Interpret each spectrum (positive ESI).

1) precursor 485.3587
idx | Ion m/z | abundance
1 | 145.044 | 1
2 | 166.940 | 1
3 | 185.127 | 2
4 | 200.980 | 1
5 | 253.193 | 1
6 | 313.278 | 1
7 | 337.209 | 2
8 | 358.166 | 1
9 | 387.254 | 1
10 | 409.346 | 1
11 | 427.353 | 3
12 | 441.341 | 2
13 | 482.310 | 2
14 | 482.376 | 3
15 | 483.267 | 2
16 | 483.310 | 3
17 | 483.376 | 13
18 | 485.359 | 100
Ion formula C29H50NaO4+; adduct and structure open. Another ion of the same compound would help confirm this. tR 587 s.

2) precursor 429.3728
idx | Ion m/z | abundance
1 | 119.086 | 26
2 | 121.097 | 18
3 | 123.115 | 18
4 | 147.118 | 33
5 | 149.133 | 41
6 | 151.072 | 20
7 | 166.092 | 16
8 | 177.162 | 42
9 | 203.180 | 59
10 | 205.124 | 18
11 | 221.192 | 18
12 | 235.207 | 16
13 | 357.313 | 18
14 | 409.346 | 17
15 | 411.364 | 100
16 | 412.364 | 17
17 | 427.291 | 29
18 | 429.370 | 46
Ion formula C29H49O2+; adduct and structure open. A better scan would help confirm this. tR 571 s.

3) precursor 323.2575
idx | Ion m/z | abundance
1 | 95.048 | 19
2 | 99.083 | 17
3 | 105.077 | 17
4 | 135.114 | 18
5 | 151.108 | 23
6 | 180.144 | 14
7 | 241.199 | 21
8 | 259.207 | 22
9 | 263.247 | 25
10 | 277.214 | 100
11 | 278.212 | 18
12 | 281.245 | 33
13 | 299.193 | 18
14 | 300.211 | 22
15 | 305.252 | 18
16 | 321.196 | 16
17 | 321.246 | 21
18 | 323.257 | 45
Ion formula probably C20H35O3+. Some main peaks are unassigned, so the spectrum may be mixed. tR 570 s.

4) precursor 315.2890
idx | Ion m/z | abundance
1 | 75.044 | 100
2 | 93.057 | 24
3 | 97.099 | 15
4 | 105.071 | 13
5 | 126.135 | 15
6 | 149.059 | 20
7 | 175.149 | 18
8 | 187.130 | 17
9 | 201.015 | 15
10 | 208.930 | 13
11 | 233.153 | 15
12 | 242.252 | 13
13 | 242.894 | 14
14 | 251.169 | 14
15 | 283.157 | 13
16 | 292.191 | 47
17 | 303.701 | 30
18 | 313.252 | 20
Ion formula probably C19H39O3+. Some main peaks are unassigned, so the spectrum may be mixed. tR 598 s.

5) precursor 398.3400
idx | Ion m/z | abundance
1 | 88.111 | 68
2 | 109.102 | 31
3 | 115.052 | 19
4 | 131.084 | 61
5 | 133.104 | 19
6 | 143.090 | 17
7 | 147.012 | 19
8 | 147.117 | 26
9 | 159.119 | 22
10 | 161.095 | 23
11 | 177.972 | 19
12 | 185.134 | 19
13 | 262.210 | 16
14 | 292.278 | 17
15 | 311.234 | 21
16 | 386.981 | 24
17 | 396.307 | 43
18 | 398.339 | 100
Small ions: 147.117 C11H15+, 109.102 C8H13+, 88.111 C5H14N+. tR 624 s.

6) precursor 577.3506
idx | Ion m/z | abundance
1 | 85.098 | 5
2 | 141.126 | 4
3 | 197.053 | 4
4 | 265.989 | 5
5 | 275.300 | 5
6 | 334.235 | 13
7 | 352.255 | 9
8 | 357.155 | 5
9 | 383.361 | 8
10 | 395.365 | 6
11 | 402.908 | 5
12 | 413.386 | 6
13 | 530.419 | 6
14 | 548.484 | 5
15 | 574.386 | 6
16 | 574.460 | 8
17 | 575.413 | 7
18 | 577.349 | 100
Ion formula probably C34H50NaO6+. Another ion of the same compound would help confirm this. tR 646 s.

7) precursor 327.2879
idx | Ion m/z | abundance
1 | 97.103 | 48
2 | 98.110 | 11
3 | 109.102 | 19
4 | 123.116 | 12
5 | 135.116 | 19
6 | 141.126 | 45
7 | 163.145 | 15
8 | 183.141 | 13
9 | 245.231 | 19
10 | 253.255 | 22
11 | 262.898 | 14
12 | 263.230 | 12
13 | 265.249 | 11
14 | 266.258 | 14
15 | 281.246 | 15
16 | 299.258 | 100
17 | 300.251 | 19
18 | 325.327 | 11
Ion formula probably C20H39O3+. A better scan would help confirm this. Some main peaks are unassigned, so the spectrum may be mixed. tR 621 s.

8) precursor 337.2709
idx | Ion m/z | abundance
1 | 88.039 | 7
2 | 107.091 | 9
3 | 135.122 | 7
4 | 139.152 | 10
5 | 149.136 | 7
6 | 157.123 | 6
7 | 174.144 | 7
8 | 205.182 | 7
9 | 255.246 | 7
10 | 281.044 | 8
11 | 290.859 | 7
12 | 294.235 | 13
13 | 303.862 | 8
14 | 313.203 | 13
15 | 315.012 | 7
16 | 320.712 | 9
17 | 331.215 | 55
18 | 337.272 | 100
Ion formula probably C19H38NaO3+. Another ion of the same compound would help confirm this. tR 601 s.

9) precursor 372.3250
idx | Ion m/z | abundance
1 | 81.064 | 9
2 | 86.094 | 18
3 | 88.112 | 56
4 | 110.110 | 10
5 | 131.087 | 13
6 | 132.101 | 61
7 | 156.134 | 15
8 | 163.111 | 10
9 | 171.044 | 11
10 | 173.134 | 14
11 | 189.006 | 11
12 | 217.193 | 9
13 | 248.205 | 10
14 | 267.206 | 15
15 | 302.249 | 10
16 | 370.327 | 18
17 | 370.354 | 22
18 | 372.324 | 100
Ion formula probably C25H42NO+. A better scan would help confirm this. tR 600 s.

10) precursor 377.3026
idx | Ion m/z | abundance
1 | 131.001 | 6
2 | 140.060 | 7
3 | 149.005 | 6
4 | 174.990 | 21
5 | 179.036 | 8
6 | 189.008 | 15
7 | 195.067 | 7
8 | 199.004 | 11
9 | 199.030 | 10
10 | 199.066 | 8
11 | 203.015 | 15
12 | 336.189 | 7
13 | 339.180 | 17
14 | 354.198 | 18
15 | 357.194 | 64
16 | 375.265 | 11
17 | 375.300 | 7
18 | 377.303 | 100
Ion formula probably C24H41O3+. A better scan would help confirm this. Some main peaks are unassigned, so the spectrum may be mixed. tR 620 s.

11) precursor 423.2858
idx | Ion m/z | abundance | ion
1 | 98.985 | 24 | H4O4P+
2 | 127.017 | 22 | 
3 | 155.010 | 65 | C3H8O5P+
4 | 159.117 | 14 | C12H15+
5 | 163.148 | 12 | C12H19+
6 | 175.149 | 31 | C13H19+
7 | 177.163 | 16 | C13H21+
8 | 183.041 | 100 | C5H12O5P+
9 | 187.147 | 16 | 
10 | 189.162 | 22 | 
11 | 201.161 | 33 | 
12 | 207.176 | 15 | 
13 | 215.182 | 17 | 
14 | 229.193 | 14 | 
15 | 247.197 | 11 | 
16 | 409.347 | 40 | 
17 | 421.307 | 14 | 
18 | 423.288 | 46 | C21H44O6P+ precursor
Ion formula probably C21H44O6P+. A better scan would help confirm this. Confidence 0.81. tR 580 s.

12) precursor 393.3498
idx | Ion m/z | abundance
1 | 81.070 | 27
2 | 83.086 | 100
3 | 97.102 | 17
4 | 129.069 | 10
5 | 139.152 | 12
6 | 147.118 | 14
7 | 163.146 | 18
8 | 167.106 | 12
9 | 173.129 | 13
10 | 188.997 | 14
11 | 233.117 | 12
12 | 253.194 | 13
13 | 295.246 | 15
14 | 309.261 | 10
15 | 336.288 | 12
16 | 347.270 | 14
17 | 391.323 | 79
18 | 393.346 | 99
Small ions: 83.086 C6H11+, 81.070 C6H9+. tR 665 s.

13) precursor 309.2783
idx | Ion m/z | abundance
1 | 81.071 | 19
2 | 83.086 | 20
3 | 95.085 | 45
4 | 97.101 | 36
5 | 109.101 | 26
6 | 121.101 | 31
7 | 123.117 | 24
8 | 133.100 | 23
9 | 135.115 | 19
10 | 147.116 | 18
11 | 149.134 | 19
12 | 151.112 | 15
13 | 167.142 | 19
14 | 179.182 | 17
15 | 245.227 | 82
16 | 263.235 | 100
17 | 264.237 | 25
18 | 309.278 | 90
Ion formula C20H37O2+; adduct and structure open. tR 574 s.

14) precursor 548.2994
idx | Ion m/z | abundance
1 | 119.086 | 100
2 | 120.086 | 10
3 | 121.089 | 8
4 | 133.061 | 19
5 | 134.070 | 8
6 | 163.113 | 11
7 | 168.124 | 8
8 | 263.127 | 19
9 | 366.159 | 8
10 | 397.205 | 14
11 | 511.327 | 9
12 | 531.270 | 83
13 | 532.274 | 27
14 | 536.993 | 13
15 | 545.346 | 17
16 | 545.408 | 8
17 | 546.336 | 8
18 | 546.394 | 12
Formula candidates: C25H46N3O8S+, score 0.25. Small ions: 119.086 C9H11+. tR 586 s.

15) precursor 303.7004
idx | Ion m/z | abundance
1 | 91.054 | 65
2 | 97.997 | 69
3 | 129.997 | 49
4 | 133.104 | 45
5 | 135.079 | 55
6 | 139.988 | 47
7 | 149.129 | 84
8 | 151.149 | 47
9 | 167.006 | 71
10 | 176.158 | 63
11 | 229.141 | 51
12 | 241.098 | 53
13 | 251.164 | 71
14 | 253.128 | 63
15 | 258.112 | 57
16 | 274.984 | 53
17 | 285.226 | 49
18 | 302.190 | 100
Small ions: 91.054 C7H7+. tR 584 s.

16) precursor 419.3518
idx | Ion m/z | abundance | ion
1 | 123.045 | 33 | C7H7O2+
2 | 137.060 | 100 | C8H9O2+
3 | 138.066 | 7 | 
4 | 155.013 | 7 | 
5 | 163.076 | 10 | C10H11O2+
6 | 165.080 | 6 | 
7 | 177.091 | 84 | C11H13O2+
8 | 178.096 | 7 | 
9 | 191.105 | 31 | 
10 | 275.205 | 7 | 
11 | 400.336 | 12 | 
12 | 401.338 | 25 | 
13 | 402.349 | 13 | C27H46O2+•
14 | 403.362 | 13 | 
15 | 404.358 | 9 | 
16 | 417.300 | 35 | 
17 | 417.339 | 6 | 
18 | 419.354 | 24 | C27H47O3+ precursor
Ion formula probably C27H47O3+. A better scan would help confirm this. Confidence 0.70. tR 611 s.

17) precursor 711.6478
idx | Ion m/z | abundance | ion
1 | 169.101 | 5 | 
2 | 175.132 | 4 | C9H19O3+
3 | 177.125 | 4 | 
4 | 262.247 | 3 | 
5 | 282.277 | 4 | 
6 | 296.014 | 4 | 
7 | 326.345 | 5 | 
8 | 367.317 | 100 | C21H44NaO3+
9 | 368.323 | 27 | 
10 | 402.232 | 4 | 
11 | 407.305 | 4 | 
12 | 425.210 | 4 | 
13 | 525.520 | 4 | 
14 | 539.833 | 4 | 
15 | 708.557 | 5 | 
16 | 709.240 | 4 | 
17 | 709.383 | 9 | 
18 | 709.502 | 12 | 
A weak lead: MG O-18:0, C21H44O3, [2M+Na]+. Another ion of the same compound would help confirm this. Confidence 0.56. tR 663 s.

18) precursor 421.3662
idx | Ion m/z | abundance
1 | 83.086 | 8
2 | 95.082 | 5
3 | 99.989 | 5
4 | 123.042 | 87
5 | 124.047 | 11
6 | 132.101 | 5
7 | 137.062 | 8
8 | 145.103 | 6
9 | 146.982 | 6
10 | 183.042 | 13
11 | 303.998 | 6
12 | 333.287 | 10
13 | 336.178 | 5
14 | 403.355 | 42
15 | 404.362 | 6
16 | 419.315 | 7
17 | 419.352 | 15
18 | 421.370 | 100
Ion formula probably C27H49O3+. tR 621 s.

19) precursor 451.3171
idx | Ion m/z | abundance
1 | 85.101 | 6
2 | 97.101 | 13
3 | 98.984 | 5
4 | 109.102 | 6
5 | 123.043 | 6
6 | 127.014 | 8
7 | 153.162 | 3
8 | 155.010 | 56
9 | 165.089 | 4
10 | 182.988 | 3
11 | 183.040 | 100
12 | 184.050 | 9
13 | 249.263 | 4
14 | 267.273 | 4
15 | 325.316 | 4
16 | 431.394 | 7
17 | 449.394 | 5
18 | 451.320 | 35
Small ions: 97.101 C7H13+, 85.101 C6H13+. tR 666 s.

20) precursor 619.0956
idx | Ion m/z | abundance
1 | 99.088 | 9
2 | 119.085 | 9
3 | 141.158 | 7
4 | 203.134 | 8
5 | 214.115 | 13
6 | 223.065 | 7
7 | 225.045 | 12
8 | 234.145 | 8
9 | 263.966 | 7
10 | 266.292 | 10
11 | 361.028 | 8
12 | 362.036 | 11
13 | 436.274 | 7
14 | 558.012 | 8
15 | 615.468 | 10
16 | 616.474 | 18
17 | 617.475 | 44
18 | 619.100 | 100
Small ions: 119.085 C9H11+. tR 667 s.

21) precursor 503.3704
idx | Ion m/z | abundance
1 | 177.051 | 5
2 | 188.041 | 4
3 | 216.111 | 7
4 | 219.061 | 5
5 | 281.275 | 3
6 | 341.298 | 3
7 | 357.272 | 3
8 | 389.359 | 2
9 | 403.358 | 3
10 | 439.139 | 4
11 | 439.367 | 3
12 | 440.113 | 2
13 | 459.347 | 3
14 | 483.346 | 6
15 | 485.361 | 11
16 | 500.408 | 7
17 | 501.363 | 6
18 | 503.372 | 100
Mass differences fit H2O to 485.361. tR 624 s.

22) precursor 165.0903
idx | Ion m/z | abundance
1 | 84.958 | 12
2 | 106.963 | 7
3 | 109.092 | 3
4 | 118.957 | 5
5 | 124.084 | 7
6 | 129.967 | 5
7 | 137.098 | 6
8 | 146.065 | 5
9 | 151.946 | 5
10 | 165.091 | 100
Ion formula probably C10H13O2+. A better scan would help confirm this. tR 652 s.

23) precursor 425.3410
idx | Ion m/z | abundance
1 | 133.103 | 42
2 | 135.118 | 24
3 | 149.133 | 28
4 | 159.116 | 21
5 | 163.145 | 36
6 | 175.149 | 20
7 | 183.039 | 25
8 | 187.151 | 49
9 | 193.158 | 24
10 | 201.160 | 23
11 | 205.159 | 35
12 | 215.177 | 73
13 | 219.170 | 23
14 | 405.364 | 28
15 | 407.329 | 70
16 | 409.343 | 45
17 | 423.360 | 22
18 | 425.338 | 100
Mass differences fit H2O to 407.329. Small ions: 159.116 C12H15+, 149.133 C11H17+. tR 612 s.

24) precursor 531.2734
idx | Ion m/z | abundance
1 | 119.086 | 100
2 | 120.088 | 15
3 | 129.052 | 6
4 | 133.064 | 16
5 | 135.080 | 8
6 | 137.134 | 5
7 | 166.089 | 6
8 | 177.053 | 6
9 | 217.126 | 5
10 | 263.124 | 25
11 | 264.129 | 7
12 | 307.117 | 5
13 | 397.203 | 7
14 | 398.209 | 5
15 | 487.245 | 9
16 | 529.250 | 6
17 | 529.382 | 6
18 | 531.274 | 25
Small ions: 135.080 C9H11O+, 119.086 C9H11+. tR 586 s.

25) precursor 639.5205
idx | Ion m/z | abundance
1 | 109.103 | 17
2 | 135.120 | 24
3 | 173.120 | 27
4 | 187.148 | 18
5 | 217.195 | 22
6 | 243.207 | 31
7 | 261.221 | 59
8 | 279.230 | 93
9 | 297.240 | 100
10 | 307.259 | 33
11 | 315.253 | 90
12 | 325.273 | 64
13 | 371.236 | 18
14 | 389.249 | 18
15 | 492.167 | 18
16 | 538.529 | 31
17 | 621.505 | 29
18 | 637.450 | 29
Unassigned. tR 635 s.

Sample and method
Mass spectrometer: maXis
Run type: pooled QC
Dataset: CalTech murine model autism study
MassIVE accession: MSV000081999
